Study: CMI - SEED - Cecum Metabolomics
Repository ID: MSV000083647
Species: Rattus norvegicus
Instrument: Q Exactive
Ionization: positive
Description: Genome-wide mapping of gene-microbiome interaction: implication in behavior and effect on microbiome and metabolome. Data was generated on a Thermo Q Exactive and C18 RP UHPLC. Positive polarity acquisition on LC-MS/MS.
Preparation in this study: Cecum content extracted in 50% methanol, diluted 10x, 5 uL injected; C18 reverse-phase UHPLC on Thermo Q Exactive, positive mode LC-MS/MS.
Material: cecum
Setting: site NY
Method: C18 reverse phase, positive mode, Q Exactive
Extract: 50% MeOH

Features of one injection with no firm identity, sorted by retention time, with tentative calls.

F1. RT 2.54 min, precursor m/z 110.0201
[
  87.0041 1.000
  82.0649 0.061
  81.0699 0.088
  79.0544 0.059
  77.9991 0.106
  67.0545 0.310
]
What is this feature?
Likely magnesium adduct ion: MgC2H4N3O+. This scan alone may not settle the call. Estimated probability 0.90.

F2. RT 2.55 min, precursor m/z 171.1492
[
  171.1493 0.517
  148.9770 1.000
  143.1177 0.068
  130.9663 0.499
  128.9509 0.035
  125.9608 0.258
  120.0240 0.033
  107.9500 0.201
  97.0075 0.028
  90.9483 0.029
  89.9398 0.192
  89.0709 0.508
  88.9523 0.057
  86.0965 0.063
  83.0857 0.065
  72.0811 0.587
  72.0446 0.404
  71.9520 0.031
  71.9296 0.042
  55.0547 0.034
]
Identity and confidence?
Tentative composition C9H19N2O+.

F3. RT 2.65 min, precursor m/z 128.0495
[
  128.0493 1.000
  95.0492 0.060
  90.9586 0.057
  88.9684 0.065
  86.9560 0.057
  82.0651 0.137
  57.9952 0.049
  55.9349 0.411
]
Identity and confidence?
Tentative composition C9H6N+. Another ion of the same compound would help confirm this.
